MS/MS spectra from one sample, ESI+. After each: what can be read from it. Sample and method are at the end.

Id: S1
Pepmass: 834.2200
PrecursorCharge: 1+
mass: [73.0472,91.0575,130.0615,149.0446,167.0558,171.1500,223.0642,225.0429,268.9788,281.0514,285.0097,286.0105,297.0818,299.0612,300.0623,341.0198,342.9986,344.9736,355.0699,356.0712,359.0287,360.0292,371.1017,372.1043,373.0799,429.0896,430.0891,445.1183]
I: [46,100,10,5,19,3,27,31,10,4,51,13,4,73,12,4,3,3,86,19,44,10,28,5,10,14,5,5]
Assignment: Likely siloxane background ion. Retention 433 s.

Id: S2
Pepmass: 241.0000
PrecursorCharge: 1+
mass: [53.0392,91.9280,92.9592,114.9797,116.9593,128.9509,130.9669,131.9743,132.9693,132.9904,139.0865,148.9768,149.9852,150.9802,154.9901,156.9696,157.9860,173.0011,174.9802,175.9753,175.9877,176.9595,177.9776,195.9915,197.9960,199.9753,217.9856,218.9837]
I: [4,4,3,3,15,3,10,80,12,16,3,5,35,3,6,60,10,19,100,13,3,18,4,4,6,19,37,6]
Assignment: Likely inorganic or metal-containing ion. Retention 413 s.

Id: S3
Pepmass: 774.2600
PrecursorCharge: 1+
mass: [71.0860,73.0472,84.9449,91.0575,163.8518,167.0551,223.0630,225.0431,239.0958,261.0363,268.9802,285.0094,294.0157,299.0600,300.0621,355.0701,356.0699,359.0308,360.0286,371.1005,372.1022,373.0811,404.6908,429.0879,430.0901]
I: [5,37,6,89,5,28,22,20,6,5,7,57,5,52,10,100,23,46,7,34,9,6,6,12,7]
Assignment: Likely siloxane background ion. Retention 421 s.

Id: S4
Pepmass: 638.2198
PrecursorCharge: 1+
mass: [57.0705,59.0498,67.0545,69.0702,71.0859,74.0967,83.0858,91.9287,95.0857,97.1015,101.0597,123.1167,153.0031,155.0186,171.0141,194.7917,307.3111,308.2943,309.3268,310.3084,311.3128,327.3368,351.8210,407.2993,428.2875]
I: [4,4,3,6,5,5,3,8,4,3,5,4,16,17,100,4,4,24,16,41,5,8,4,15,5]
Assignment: Main product ions: 155.0186 C3H7O7+, 101.0597 C5H9O2+, 74.0967 C4H12N+, 69.0702 C5H9+. Ion formula probably C29H40N3O9S2+. Retention 416 s.

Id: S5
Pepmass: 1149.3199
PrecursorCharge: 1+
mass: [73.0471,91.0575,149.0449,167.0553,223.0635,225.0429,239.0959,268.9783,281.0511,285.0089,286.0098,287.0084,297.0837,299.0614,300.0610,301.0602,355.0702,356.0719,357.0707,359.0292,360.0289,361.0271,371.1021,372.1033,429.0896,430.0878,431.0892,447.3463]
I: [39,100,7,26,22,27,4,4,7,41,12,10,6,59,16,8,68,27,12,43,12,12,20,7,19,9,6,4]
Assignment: Likely siloxane background ion. Retention 418 s.

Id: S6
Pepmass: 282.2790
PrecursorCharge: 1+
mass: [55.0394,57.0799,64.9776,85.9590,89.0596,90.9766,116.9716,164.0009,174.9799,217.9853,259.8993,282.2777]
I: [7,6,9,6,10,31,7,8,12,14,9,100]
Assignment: Ion formula probably C18H36NO+. Possibly formed in the source. Retention 439 s.

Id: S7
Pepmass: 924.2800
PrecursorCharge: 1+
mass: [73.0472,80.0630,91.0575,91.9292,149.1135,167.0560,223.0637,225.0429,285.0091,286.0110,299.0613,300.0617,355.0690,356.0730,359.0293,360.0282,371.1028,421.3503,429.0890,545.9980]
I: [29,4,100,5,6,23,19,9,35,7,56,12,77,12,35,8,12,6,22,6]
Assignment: Likely siloxane background ion. Retention 422 s.

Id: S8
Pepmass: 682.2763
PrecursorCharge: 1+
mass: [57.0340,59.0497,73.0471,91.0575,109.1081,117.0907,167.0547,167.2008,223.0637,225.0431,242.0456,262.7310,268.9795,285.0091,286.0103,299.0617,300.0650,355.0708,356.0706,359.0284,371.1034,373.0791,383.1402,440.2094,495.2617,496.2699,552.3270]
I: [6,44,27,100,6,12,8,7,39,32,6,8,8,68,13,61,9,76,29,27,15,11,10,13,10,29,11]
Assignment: No formula scored well. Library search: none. Retention 424 s.

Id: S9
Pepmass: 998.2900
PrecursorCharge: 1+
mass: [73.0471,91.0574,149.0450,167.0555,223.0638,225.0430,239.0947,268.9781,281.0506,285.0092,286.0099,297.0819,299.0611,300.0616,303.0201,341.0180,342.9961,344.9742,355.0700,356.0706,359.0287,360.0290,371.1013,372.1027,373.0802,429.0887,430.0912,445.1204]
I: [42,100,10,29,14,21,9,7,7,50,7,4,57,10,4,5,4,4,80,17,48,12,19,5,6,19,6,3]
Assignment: Likely siloxane background ion. Retention 414 s.

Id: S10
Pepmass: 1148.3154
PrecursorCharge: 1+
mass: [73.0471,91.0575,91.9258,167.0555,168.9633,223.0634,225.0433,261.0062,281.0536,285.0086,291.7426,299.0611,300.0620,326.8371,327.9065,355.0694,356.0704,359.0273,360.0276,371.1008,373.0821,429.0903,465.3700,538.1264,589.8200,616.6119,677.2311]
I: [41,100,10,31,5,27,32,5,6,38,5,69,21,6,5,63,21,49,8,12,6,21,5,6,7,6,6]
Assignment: Likely siloxane background ion. Retention 450 s.

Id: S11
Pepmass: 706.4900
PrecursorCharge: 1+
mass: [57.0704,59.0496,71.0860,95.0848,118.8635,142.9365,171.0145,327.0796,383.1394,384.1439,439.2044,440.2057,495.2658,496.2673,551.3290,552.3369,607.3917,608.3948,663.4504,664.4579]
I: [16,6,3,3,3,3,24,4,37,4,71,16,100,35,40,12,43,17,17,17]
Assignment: No formula scored well. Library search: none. Retention 429 s.

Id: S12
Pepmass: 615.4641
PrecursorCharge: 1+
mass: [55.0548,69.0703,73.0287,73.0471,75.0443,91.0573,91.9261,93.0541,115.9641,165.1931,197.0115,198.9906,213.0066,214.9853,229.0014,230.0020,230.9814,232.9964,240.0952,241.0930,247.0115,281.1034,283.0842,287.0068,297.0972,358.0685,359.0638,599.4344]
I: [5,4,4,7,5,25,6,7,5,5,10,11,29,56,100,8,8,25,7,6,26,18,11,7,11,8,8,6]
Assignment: No formula scored well. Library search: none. Retention 411 s.

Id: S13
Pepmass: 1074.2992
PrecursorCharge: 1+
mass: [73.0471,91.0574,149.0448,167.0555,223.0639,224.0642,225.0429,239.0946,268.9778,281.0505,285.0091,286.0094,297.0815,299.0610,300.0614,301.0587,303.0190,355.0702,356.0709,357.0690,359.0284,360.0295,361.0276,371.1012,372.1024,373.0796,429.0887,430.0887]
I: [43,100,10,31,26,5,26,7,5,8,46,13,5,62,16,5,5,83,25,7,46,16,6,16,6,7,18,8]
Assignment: Likely siloxane background ion. Retention 412 s.

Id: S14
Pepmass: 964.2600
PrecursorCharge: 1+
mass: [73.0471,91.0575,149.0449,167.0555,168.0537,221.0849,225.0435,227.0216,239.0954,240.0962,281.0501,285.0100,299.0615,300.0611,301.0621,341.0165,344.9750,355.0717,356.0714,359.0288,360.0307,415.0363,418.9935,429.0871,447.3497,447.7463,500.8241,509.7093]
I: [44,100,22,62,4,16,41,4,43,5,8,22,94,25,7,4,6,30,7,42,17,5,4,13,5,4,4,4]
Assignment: Likely siloxane background ion. Retention 446 s.

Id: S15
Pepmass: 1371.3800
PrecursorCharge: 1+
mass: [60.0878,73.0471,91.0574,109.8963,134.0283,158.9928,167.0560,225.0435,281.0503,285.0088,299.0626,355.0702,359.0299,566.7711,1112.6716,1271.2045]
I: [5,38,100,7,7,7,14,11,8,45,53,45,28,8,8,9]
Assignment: Likely siloxane background ion. Retention 420 s.

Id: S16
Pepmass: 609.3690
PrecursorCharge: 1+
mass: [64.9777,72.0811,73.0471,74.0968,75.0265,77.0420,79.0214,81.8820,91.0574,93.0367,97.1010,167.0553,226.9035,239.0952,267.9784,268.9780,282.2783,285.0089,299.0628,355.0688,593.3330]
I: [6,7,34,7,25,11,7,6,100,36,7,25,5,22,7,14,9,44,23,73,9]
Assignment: No formula scored well. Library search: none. Retention 448 s.

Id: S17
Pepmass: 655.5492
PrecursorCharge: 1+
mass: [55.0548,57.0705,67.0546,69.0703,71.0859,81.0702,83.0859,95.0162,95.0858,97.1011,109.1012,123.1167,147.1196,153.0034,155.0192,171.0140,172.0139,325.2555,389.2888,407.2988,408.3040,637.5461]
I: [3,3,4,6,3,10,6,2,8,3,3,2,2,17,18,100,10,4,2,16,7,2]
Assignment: No formula scored well. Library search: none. Retention 417 s.

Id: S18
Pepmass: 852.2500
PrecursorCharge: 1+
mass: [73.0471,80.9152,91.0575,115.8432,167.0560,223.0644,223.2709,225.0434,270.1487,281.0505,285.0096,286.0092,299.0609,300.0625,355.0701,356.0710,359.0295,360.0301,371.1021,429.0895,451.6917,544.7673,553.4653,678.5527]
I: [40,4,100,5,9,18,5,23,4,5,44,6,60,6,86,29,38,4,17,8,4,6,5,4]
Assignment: Likely siloxane background ion. Retention 418 s.

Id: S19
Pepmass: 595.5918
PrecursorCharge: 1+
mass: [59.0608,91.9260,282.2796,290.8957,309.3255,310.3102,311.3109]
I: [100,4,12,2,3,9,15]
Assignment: Formula candidates: C41H75N2+ (46% of fragment height). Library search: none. Retention 438 s.

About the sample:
MS platform: Q Exactive
Study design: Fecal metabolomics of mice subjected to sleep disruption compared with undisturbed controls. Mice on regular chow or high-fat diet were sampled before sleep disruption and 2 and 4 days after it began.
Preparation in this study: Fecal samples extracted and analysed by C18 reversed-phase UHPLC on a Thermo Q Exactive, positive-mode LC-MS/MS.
Run type: standard
Material: standard mix
Data set: ONR MouseStudy
Keywords: Sleep Disruption
